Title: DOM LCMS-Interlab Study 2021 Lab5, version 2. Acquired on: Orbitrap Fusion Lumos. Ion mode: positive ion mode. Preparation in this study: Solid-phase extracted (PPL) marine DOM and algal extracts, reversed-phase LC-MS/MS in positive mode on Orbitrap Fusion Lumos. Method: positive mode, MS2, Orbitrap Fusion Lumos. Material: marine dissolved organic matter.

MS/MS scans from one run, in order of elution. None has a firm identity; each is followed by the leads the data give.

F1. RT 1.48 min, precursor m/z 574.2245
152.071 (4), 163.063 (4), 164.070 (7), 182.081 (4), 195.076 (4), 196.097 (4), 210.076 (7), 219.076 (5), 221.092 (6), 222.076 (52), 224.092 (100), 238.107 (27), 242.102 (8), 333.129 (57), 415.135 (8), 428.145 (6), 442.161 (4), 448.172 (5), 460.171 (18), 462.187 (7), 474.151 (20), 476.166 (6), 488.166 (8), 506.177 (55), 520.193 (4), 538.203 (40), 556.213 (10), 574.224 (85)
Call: Precursor loses 2 H2O to 538.203. Tentative formulas, best first: C24H36N3O13+ (100% of fragment height). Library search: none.

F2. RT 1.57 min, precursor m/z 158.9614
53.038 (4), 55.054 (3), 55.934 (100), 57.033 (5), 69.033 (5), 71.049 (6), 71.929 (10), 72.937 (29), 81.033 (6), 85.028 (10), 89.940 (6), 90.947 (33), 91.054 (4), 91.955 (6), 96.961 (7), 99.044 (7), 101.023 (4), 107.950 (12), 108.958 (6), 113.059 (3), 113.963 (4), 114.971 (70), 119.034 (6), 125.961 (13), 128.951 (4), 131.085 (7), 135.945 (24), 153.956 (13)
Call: Likely inorganic or metal-containing ion. Estimated probability 0.80.

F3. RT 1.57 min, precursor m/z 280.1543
70.065 (3, C4H8N+), 83.049 (1, C5H7O+ (loss of C10H15NO3)), 84.080 (1, C5H10N+ (loss of C10H12O4)), 98.059 (2, C5H8NO+ (loss of C10H14O3)), 110.059 (1, C6H8NO+ (loss of C9H14O3)), 111.043 (1, C6H7O2+ (loss of C9H15NO2)), 118.049 (3, C4H8NO3+ (loss of C11H14O)), 124.075 (2, C7H10NO+ (loss of C8H12O3)), 126.054 (3, C6H8NO2+ (loss of C9H14O2)), 152.070 (2, C8H10NO2+ (loss of C7H12O2)), 176.091 (2, C7H14NO4+ (loss of C8H8)), 192.101 (1, C11H14NO2+ (loss of C4H8O2)), 194.117 (2, C11H16NO2+ (loss of C4H6O2)), 206.117 (2, C12H16NO2+ (loss of C3H6O2)), 209.127 (1), 216.101 (1, C13H14NO2+ (loss of C2H8O2)), 216.138 (1, C14H18NO+ (loss of CH2O2 + H2O)), 220.096 (1, C12H14NO3+ (loss of C3H8O)), 220.132 (2, C13H18NO2+ (loss of C2H4O2)), 230.101 (3), 234.111 (2, C13H16NO3+ (loss of C2H6O)), 234.148 (3, C14H20NO2+ (loss of CH2O2)), 244.096 (2), 248.112 (7), 262.070 (2), 262.106 (5), 262.143 (4, C15H20NO3+ (loss of H2O)), 280.153 (100, precursor)
Call: Best ion formula, uncertain: C15H22NO4+. Estimated probability 0.63.

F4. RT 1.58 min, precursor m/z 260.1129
83.049 (41, C5H7O+ (loss of C6H11NO5)), 84.044 (54, C4H6NO+ (loss of C7H12O5)), 86.060 (26, C4H8NO+ (loss of C7H10O5)), 96.044 (27, C5H6NO+ (loss of C6H12O5)), 97.028 (20, C5H5O2+ (loss of C6H13NO4)), 98.060 (56, C5H8NO+ (loss of C6H10O5)), 110.060 (29, C6H8NO+ (loss of C5H10O5)), 111.044 (35, C6H7O2+ (loss of C5H11NO4)), 124.075 (21, C7H10NO+ (loss of C4H8O5)), 125.071 (23), 126.054 (57, C6H8NO2+ (loss of C5H10O4)), 126.074 (28), 128.070 (37, C6H10NO2+ (loss of C5H8O4)), 144.065 (100, C6H10NO3+ (loss of C5H8O3)), 152.070 (30, C8H10NO2+ (loss of C3H8O4)), 182.080 (21, C9H12NO3+ (loss of C2H6O3)), 184.096 (33, C9H14NO3+ (loss of C2H4O3)), 196.060 (85, C9H10NO4+ (loss of C2H8O2)), 202.122 (22), 216.101 (53), 216.137 (20), 218.117 (27), 226.107 (24), 230.102 (27, C10H16NO5+ (loss of CH2O)), 244.096 (44), 244.117 (45), 244.133 (56), 245.127 (23)
Call: Best ion formula, uncertain: C11H18NO6+. Estimated probability 0.75.

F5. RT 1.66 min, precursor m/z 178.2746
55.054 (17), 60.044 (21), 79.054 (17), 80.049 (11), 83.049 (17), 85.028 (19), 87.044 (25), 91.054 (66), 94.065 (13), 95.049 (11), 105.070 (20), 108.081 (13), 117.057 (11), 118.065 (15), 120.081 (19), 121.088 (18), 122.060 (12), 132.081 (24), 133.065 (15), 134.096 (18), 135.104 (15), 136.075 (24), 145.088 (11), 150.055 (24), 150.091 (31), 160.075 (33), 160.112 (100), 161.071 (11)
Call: No formula scored well. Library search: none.

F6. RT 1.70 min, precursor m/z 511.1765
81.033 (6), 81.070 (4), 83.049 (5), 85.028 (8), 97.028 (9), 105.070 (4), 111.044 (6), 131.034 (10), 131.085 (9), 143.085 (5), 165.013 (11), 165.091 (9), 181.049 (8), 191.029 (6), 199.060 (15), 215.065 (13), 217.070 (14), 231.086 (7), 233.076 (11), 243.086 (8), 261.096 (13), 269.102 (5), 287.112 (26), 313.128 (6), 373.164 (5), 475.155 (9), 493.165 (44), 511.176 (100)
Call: Precursor loses H2O to 493.165, 2 H2O to 475.155. Small ions: 165.091 C10H13O2+, 143.085 C11H11+, 131.085 C10H11+, 131.034 C5H7O4+, 111.044 C6H7O2+, 105.070 C8H9+, 97.028 C5H5O2+, 85.028 C4H5O2+, 83.049 C5H7O+, 81.070 C6H9+, 81.033 C5H5O+. Tentative formulas, best first: C21H36O10PS+ (100% of fragment height). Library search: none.

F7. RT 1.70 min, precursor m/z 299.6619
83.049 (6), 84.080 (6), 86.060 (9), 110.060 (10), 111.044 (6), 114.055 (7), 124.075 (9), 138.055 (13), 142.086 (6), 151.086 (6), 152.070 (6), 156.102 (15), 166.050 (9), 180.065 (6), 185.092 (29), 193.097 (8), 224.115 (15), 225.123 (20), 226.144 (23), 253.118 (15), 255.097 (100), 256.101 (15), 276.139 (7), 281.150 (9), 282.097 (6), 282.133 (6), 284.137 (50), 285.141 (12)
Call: Small ions: 86.060 C4H8NO+, 84.080 C5H10N+, 83.049 C5H7O+. No formula scored well. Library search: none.

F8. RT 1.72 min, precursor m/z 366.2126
71.049 (5, C4H7O+), 75.044 (6, C3H7O2+), 83.049 (13, C5H7O+), 84.080 (5, C5H10N+), 85.028 (11, C4H5O2+), 88.075 (15, C4H10NO+), 98.060 (6, C5H8NO+), 98.096 (7, C6H12N+), 99.044 (6, C5H7O2+), 101.059 (6, C5H9O2+), 102.055 (5, C4H8NO2+), 111.044 (11, C6H7O2+), 112.075 (7, C6H10NO+), 113.059 (5, C6H9O2+), 126.055 (7, C6H8NO2+), 129.054 (16, C6H9O3+), 132.102 (15, C6H14NO2+), 138.055 (9, C7H8NO2+), 142.086 (5, C7H12NO2+), 156.102 (13, C8H14NO2+), 157.049 (6, C7H9O4+), 168.065 (7, C8H10NO3+ (loss of C8H22O5)), 170.081 (5, C8H12NO3+ (loss of C8H20O5)), 174.112 (27, C8H16NO3+ (loss of C8H16O5)), 188.128 (18, C9H18NO3+ (loss of C7H14O5)), 348.108 (5), 349.104 (7), 366.212 (100, precursor)
Call: Likely formula C16H31NO8 ([M+H]+, ion C16H32NO8+). Estimated probability 0.86.

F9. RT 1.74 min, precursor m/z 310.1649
70.065 (2, C4H8N+), 83.049 (1, C5H7O+), 85.028 (2, C4H5O2+), 87.044 (2, C4H7O2+), 99.044 (2, C5H7O2+), 111.044 (2, C6H7O2+ (loss of C10H17NO3)), 122.036 (2, C7H6O2+•), 123.080 (1, C8H11O+ (loss of C8H13NO4)), 126.055 (2, C6H8NO2+ (loss of C10H16O3)), 136.075 (1, C8H10NO+ (loss of C8H14O4)), 140.046 (2, C7H8O3+•), 178.085 (1, C10H12NO2+ (loss of C6H12O3)), 222.111 (2, C12H16NO3+ (loss of C4H8O2)), 232.096 (2, C13H14NO3+ (loss of C3H10O2)), 246.112 (2, C14H16NO3+ (loss of C2H8O2)), 250.143 (2, C14H20NO3+ (loss of C2H4O2)), 264.122 (2, C14H18NO4+ (loss of C2H6O)), 264.158 (2, C15H22NO3+ (loss of CH2O2)), 265.118 (2), 266.950 (2), 278.122 (3), 292.079 (2), 292.117 (5), 292.134 (2), 292.154 (3, C16H22NO4+ (loss of H2O)), 292.190 (2), 293.112 (3), 310.164 (100, precursor)
Call: Best ion formula, uncertain: C16H24NO5+. Estimated probability 0.77.

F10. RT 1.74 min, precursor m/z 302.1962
57.070 (3), 58.065 (2), 70.065 (2), 81.070 (3), 84.081 (4, C5H10N+ tetrahydropyridinium (piperidine type)), 85.065 (6, C5H9O+), 99.044 (2), 102.091 (9, C5H12NO+), 123.117 (6, C9H15+ (loss of C6H13NO5)), 126.055 (2), 145.049 (20, C6H9O4+ from *CCOC(=O)CCC(=O)O), 160.112 (3), 162.076 (26, C6H12NO4+ (loss of C9H16O)), 202.107 (83, C9H16NO4+ (loss of C6H12O)), 203.081 (5), 246.134 (2), 302.196 (100, precursor)
Call: Likely CC1(C)CC(O)CC(C)(C)N1CCOC(=O)CCC(=O)O (C15H27NO5, [M+H]+). Estimated probability 0.72.
Chance of each structure for C15H27NO5 [M+H]+: CC1(C)CC(O)CC(C)(C)N1CCOC(=O)CCC(=O)O 72% | not listed 28%

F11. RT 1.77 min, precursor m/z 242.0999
70.065 (5, C4H8N+ (loss of C5H9NaO5)), 82.065 (4, C5H8N+ (loss of C4H9NaO5)), 84.080 (6, C5H10N+ (loss of C4H7NaO5)), 94.065 (4, C6H8N+ (loss of C3H9NaO5)), 96.080 (5, C6H10N+ (loss of C3H7NaO5)), 98.060 (5, C5H8NO+ (loss of C4H9NaO4)), 102.055 (4, C4H8NO2+ (loss of C5H9NaO3)), 105.070 (4, C8H9+ (loss of CH8NNaO5)), 110.060 (4, C6H8NO+ (loss of C3H9NaO4)), 114.066 (5), 140.070 (4, C7H10NO2+ (loss of C2H7NaO3)), 142.086 (9, C7H12NO2+ (loss of C2H5NaO3)), 150.055 (4, C8H8NO2+ (loss of CH9NaO3)), 150.091 (9, C9H12NO+ (loss of H5NaO4)), 164.070 (5, C9H10NO2+ (loss of H7NaO3)), 164.107 (8), 168.102 (6, C9H14NO2+ (loss of H3NaO3)), 178.122 (5), 182.081 (7, C9H12NO3+ (loss of H5NaO2)), 182.117 (12), 192.102 (4), 194.117 (6), 196.133 (5), 206.117 (6), 224.091 (5), 224.128 (10), 224.164 (8), 242.100 (100, precursor)
Call: Likely formula C9H17NO5 ([M+Na]+, ion C9H17NNaO5+). Class: Organooxygen compounds. This ion alone may not settle the call. Estimated probability 0.93.

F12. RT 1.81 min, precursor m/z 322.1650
60.044 (2, C2H6NO+), 70.065 (2, C4H8N+), 74.060 (2, C3H8NO+), 83.049 (2, C5H7O+), 87.044 (2, C4H7O2+), 97.028 (2, C5H5O2+), 98.060 (2, C5H8NO+), 110.060 (2, C6H8NO+), 130.086 (5, C6H12NO2+ (loss of C11H12O3)), 146.081 (2, C6H12NO3+ (loss of C11H12O2)), 162.112 (3, C7H16NO3+ (loss of C10H8O2)), 168.065 (2, C8H10NO3+ (loss of C9H14O2)), 178.086 (2, C10H12NO2+ (loss of C7H12O3)), 194.081 (2, C10H12NO3+ (loss of C7H12O2)), 212.091 (2, C10H14NO4+ (loss of C7H10O)), 262.064 (2), 276.122 (2, C15H18NO4+ (loss of C2H6O)), 289.051 (4), 290.122 (2), 290.160 (2), 304.075 (13), 304.118 (3), 304.134 (2), 304.154 (5, C17H22NO4+ (loss of H2O)), 304.190 (2), 305.113 (3), 307.062 (2), 322.165 (100, precursor)
Call: The ion is C17H24NO5+. A better scan would help confirm this. Estimated probability 0.94.

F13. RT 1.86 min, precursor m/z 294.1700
70.065 (1, C4H8N+), 82.065 (1, C5H8N+), 84.080 (1, C5H10N+), 85.028 (1, C4H5O2+), 104.070 (1, C4H10NO2+ (loss of C12H14O2)), 127.086 (1), 136.075 (1, C8H10NO+ (loss of C8H14O3)), 139.122 (1), 162.091 (1, C10H12NO+ (loss of C6H12O3)), 164.143 (1, C11H18N+ (loss of C5H6O4)), 182.080 (1, C9H12NO3+ (loss of C7H12O)), 194.080 (1, C10H12NO3+ (loss of C6H12O)), 204.101 (1, C12H14NO2+ (loss of C4H10O2)), 230.153 (1, C15H20NO+ (loss of CH2O2 + H2O)), 234.111 (2, C13H16NO3+ (loss of C3H8O)), 234.147 (1), 244.117 (1), 248.091 (2), 248.127 (1, C14H18NO3+ (loss of C2H6O)), 248.163 (1), 249.122 (1), 250.142 (1), 262.127 (2), 276.086 (2), 276.122 (4), 276.158 (4, C16H22NO3+ (loss of H2O)), 277.117 (2), 294.169 (100, precursor)
Call: Best ion formula, uncertain: C16H24NO4+. Estimated probability 0.83.

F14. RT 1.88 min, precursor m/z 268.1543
55.018 (1, C3H3O+), 87.044 (2, C4H7O2+ (loss of C10H15NO2)), 93.010 (1), 128.070 (1, C6H10NO2+ (loss of C8H12O2)), 136.075 (1, C8H10NO+ (loss of C6H12O3)), 150.091 (1, C9H12NO+ (loss of C5H10O3)), 162.091 (1, C10H12NO+ (loss of C4H10O3)), 166.086 (1, C9H12NO2+ (loss of C5H10O2)), 176.070 (1), 176.107 (3, C11H14NO+ (loss of C3H8O3)), 179.081 (2), 180.102 (1, C10H14NO2+ (loss of C4H8O2)), 194.081 (1, C10H12NO3+ (loss of C4H10O)), 194.118 (4, C11H16NO2+ (loss of C3H6O2)), 204.102 (4, C12H14NO2+ (loss of C2H8O2)), 206.117 (1, C12H16NO2+ (loss of C2H6O2)), 208.097 (2, C11H14NO3+ (loss of C3H8O)), 208.133 (3, C12H18NO2+ (loss of C2H4O2)), 222.112 (3, C12H16NO3+ (loss of C2H6O)), 222.149 (3, C13H20NO2+ (loss of CH2O2)), 232.097 (2), 236.091 (1), 236.114 (2), 250.070 (1), 250.107 (12), 250.144 (6, C14H20NO3+ (loss of H2O)), 250.180 (2), 268.154 (100, precursor)
Call: The ion is C14H22NO4+. Estimated probability 0.94.

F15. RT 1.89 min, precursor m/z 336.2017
59.073 (2), 83.049 (2), 99.044 (5, C5H7O2+), 144.102 (10, C7H14NO2+ (loss of C8H16O5)), 162.112 (100, C7H16NO3+ (loss of C8H14O4)), 174.112 (2), 176.128 (3), 304.175 (34, C14H26NO6+ (loss of CH4O)), 319.129 (2), 336.202 (79, precursor)
Call: Likely formula C15H29NO7 ([M+H]+, ion C15H30NO7+). Estimated probability 0.73.

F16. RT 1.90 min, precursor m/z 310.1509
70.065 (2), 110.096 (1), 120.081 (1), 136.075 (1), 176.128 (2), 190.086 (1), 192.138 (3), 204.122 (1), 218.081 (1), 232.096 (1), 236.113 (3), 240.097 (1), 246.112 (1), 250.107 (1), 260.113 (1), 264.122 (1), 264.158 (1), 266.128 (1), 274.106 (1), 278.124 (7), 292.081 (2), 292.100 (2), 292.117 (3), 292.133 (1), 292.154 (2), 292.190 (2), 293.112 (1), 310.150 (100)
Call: Likely metal adduct ion. Estimated probability 0.56.

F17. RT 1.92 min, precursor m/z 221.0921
83.049 (3), 84.044 (3), 84.052 (4), 85.047 (2), 94.065 (3), 111.044 (7, C6H7O2+ (loss of C5H6N2O)), 112.047 (5), 127.058 (2), 128.070 (3), 129.074 (5), 130.065 (30, C9H8N+ (loss of C2H5NO3)), 132.044 (25, C8H6NO+ (loss of C3H7NO2)), 137.071 (2), 139.039 (2), 157.076 (18, C10H9N2+ (loss of CH2O2 + H2O)), 158.060 (64, C10H8NO+ (loss of CH5NO2)), 161.059 (2), 161.071 (5, C9H9N2O+ (loss of C2H4O2)), 171.084 (9), 175.086 (100, C10H11N2O+ (loss of CH2O2)), 176.070 (3), 177.102 (3), 179.081 (5, C9H11N2O2+ (loss of C2H2O)), 193.097 (2), 203.081 (8, C11H11N2O2+ (loss of H2O)), 203.118 (6), 204.065 (4, C11H10NO3+ (loss of NH3)), 221.092 (37, precursor)
Call: Tentatively Oxindolylalanine, NC(CC1C(=O)Nc2ccccc21)C(=O)O (C11H12N2O3, [M+H]+). Estimated probability 0.62.
Chance of each structure for C11H12N2O3 [M+H]+: Oxindolylalanine, NC(CC1C(=O)Nc2ccccc21)C(=O)O 62% | O=C(O)C1CC2c3ccccc3NOC2N1 4% | 2-(3-amino-2-oxo-3,4-dihydro-1H-quinolin-4-yl)acetic acid, NC1C(=O)Nc2ccccc2C1CC(=O)O 4% | O=C(O)C1CC2(O)c3ccccc3NC2N1 3% | not listed 27%

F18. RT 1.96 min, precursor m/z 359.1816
70.065 (1), 72.080 (1, C4H10N+), 126.055 (1, C6H8NO2+), 138.055 (2, C7H8NO2+), 144.065 (1), 161.092 (1), 185.092 (1, C8H13N2O3+ (loss of C8H14O4)), 186.100 (3), 194.067 (1), 199.108 (1, C9H15N2O3+ (loss of C7H12O4)), 200.115 (1), 227.139 (13, C11H19N2O3+ (loss of C5H8O4)), 230.089 (1), 245.113 (1, C10H17N2O5+ (loss of C6H10O2)), 245.128 (1, C14H17N2O2+ (loss of C2H10O5)), 251.139 (1, C13H19N2O3+ (loss of C3H8O4)), 271.129 (15, C12H19N2O5+ (loss of C4H8O2)), 279.243 (1), 300.168 (8, C14H24N2O5+•), 313.140 (1), 344.158 (6, C15H24N2O7+•), 359.181 (100, precursor)
Call: Likely formula C16H26N2O7 ([M+H]+, ion C16H27N2O7+). Class: Carboxylic acids and derivatives. Estimated probability 0.74.

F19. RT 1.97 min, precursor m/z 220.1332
60.044 (3, C2H6NO+ (loss of C11H12O)), 83.049 (4, C5H7O+ (loss of C8H11NO)), 84.044 (4, C4H6NO+ (loss of C9H12O)), 84.080 (2, C5H10N+ (loss of C8H8O2)), 86.060 (1, C4H8NO+ (loss of C9H10O)), 90.055 (2, C3H8NO2+ (loss of C10H10)), 98.060 (2, C5H8NO+ (loss of C8H10O)), 110.060 (2, C6H8NO+ (loss of C7H10O)), 111.044 (5, C6H7O2+ (loss of C7H11N)), 126.055 (3, C6H8NO2+ (loss of C7H10)), 128.070 (6, C6H10NO2+ (loss of C7H8)), 132.080 (2, C9H10N+ (loss of C4H8O2)), 137.096 (3, C9H13O+ (loss of C4H5NO)), 146.096 (3, C10H12N+ (loss of C3H6O2)), 147.068 (2, C9H9NO+•), 152.070 (1, C8H10NO2+ (loss of C5H8)), 160.075 (3, C10H10NO+ (loss of C3H8O)), 160.112 (4, C11H14N+ (loss of C2H4O2)), 161.079 (5), 162.091 (3, C10H12NO+ (loss of C3H6O)), 170.081 (8), 174.091 (5, C11H12NO+ (loss of C2H6O)), 174.127 (3, C12H16N+ (loss of CH2O2)), 188.107 (6, C12H14NO+ (loss of CH4O)), 192.102 (2, C11H14NO2+ (loss of C2H4)), 202.086 (4), 202.122 (3, C13H16NO+ (loss of H2O)), 220.133 (100, precursor)
Call: Likely formula C13H17NO2 ([M+H]+, ion C13H18NO2+). Estimated probability 0.73.
